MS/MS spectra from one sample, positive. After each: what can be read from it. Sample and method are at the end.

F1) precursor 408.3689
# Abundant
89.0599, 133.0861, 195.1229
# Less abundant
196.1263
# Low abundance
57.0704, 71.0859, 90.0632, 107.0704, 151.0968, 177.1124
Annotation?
Tentatively 2-[2-[2-(2-tetradecoxyethoxy)ethoxy]ethoxy]ethanol, CCCCCCCCCCCCCCOCCOCCOCCOCCO or a related isomer (C22H46O5, [M+NH4]+). Class: Organooxygen compounds. Elutes at 6.5 min.
Peak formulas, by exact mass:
m/z 107.0704 C4H11O3+
m/z 151.0968 C6H15O4+
m/z 195.1229 C8H19O5+
Chance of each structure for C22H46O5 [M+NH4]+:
2-[2-[2-(2-tetradecoxyethoxy)ethoxy]ethoxy]ethanol, CCCCCCCCCCCCCCOCCOCCOCCOCCO 0.64
other 0.36

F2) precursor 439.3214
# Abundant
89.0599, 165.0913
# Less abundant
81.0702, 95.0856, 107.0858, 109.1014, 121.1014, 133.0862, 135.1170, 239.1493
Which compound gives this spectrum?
Tentative composition C29H43O3+. Class: Prenol lipids. Elutes at 6.5 min.
Peak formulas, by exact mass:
m/z 81.0702 C6H9+
m/z 95.0856 C7H11+
m/z 107.0858 C8H11+
m/z 109.1014 C8H13+
m/z 135.1170 C10H15+
m/z 165.0913 C10H13O2+

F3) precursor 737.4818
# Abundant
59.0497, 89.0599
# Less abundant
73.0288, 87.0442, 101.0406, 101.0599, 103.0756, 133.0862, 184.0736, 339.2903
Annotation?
Low-mass fragments fit 133.0862 C6H13O3+, 103.0756 C5H11O2+, 101.0599 C5H9O2+, 89.0599 C4H9O2+, 87.0442 C4H7O2+, 73.0288 C3H5O2+, 59.0497 C3H7O+. Possible markers: 133.0862 (polyethylene glycol unit), 89.0599 (polyethylene glycol unit). Tentative formulas, best first: C39H70NaO11+ (88% of fragment height). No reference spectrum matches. Elutes at 6.5 min.

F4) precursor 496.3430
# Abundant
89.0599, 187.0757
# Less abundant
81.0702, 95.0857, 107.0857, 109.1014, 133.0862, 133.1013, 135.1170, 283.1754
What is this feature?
Ion C31H46NO4+, likely [M+NH4]+ of C31H42O4; structure open. Class: Prenol lipids. Elutes at 6.5 min.
Peak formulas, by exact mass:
m/z 81.0702 C6H9+
m/z 95.0857 C7H11+
m/z 107.0857 C8H11+
m/z 109.1014 C8H13+
m/z 133.1013 C10H13+
m/z 135.1170 C10H15+
m/z 187.0757 C12H11O2+

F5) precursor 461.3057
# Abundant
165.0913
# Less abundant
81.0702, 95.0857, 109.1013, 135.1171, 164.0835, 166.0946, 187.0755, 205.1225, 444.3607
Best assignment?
Ion C31H41O3+, likely [M+H]+ of C31H40O3; structure open. A better scan would help confirm this. Elutes at 6.5 min.
Peak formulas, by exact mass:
m/z 81.0702 C6H9+
m/z 95.0857 C7H11+
m/z 109.1013 C8H13+
m/z 135.1171 C10H15+
m/z 164.0835 C10H12O2+•
m/z 165.0913 C10H13O2+
m/z 187.0755 C12H11O2+
m/z 205.1225 C13H17O2+
Chance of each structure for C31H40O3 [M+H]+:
CC(=CCCC(C)=CCC1=C(C)C(=O)c2ccccc2C1=O)CCC=C(C)CCC1OC1(C)C 0.15
omega-hydroxymenaquinone-4, CC(=CCCC(C)=CCCC(C)=CCCC(C)=CCC1=C(C)C(=O)c2ccccc2C1=O)CO 0.08
other 0.77

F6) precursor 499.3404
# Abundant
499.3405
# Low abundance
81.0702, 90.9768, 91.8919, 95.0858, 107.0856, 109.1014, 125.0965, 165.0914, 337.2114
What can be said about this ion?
Ion C29H48NaO5+, likely [M+Na]+ of C29H48O5; structure open. Class: Prenol lipids. Another ion of the same compound would help confirm this. Elutes at 6.5 min.
Peak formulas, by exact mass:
m/z 81.0702 C6H9+
m/z 95.0858 C7H11+
m/z 107.0856 C8H11+
m/z 109.1014 C8H13+
m/z 125.0965 C8H13O+
m/z 165.0914 C10H13O2+
m/z 499.3405 C29H48NaO5+ (precursor)

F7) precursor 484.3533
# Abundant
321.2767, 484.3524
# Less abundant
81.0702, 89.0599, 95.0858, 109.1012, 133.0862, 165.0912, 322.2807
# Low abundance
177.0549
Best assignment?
Low-mass fragments fit 165.0912 C10H13O2+, 133.0862 C6H13O3+, 109.1012 C8H13+, 95.0858 C7H11+, 89.0599 C4H9O2+, 81.0702 C6H9+. Possible markers: 133.0862 (polyethylene glycol unit), 89.0599 (polyethylene glycol unit). No confident formula. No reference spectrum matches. Elutes at 6.5 min.

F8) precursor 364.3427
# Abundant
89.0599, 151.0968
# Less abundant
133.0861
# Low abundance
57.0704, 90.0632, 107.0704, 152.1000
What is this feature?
Tentatively 2-[2-(2-tetradecoxyethoxy)ethoxy]ethanol, CCCCCCCCCCCCCCOCCOCCOCCO or a related isomer (C20H42O4, [M+NH4]+). Class: Organooxygen compounds. Elutes at 6.5 min.
Peak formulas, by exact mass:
m/z 107.0704 C4H11O3+
m/z 151.0968 C6H15O4+
Chance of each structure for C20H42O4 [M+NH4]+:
2-[2-(2-tetradecoxyethoxy)ethoxy]ethanol, CCCCCCCCCCCCCCOCCOCCOCCO 0.59
other 0.41

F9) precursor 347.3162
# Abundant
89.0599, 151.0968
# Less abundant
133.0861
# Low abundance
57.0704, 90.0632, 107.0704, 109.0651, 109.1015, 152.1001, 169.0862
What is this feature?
[M+H]+ of C20H42O4; probably 2-[2-(2-tetradecoxyethoxy)ethoxy]ethanol, CCCCCCCCCCCCCCOCCOCCOCCO or a near isomer. Class: Organooxygen compounds. Elutes at 6.5 min.
Peak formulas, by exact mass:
m/z 107.0704 C4H11O3+
m/z 151.0968 C6H15O4+
Chance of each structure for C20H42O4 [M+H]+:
2-[2-(2-tetradecoxyethoxy)ethoxy]ethanol, CCCCCCCCCCCCCCOCCOCCOCCO 0.73
other 0.27

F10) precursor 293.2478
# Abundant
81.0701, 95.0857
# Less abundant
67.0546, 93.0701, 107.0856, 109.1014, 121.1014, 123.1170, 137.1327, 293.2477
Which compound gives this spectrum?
Tentatively the lipid FA 18:3 methyl ester (C19H32O2, [M+H]+). Elutes at 6.5 min.
Peak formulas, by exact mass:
m/z 67.0546 C5H7+
m/z 81.0701 C6H9+
m/z 93.0701 C7H9+
m/z 95.0857 C7H11+
m/z 107.0856 C8H11+
m/z 109.1014 C8H13+
m/z 123.1170 C9H15+
m/z 137.1327 C10H17+
m/z 293.2477 C19H33O2+ (precursor)

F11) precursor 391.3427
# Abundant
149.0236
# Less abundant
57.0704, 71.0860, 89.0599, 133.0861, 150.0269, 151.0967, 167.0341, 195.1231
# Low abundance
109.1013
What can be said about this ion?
Tentative composition C22H47O5+. Elutes at 6.5 min.

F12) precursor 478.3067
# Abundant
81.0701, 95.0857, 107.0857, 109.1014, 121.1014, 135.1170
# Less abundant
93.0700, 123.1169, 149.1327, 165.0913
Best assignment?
Low-mass fragments fit 165.0913 C10H13O2+, 149.1327 C11H17+, 135.1170 C10H15+, 123.1169 C9H15+, 109.1014 C8H13+, 107.0857 C8H11+, 95.0857 C7H11+, 93.0700 C7H9+, 81.0701 C6H9+. Tentative formulas, best first: C29H40N3O3+ (96% of fragment height). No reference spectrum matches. Elutes at 6.5 min.

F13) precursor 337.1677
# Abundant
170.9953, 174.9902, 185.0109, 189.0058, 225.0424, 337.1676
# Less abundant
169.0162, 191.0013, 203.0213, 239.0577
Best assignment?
Likely metal adduct ion. Elutes at 6.5 min.

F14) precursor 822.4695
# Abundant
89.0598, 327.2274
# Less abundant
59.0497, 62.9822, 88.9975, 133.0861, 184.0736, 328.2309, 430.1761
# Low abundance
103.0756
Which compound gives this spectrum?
Low-mass fragments fit 133.0861 C6H13O3+, 103.0756 C5H11O2+, 89.0598 C4H9O2+, 59.0497 C3H7O+. Possible markers: 133.0861 (polyethylene glycol unit), 89.0598 (polyethylene glycol unit). No confident formula. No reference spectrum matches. Elutes at 6.5 min.

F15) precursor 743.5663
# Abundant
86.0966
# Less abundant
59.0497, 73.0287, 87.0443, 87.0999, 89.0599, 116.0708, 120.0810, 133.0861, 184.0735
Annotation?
Low-mass fragments fit 133.0861 C6H13O3+, 120.0810 C8H10N+, 116.0708 C5H10NO2+, 89.0599 C4H9O2+, 87.0443 C4H7O2+, 86.0966 C5H12N+, 73.0287 C3H5O2+, 59.0497 C3H7O+. Possible markers: 133.0861 (polyethylene glycol unit), 120.0810 (phenylalanine immonium), 89.0599 (polyethylene glycol unit). No confident formula. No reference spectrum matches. Elutes at 6.5 min.

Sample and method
Organism: Mus musculus
Mass spectrometer: Q Exactive
Method: C18 positive mode DDA Q Exactive
Material: feces
Study: Maternal Infant Mouse Antibiotics
Keywords: antibiotics, milk
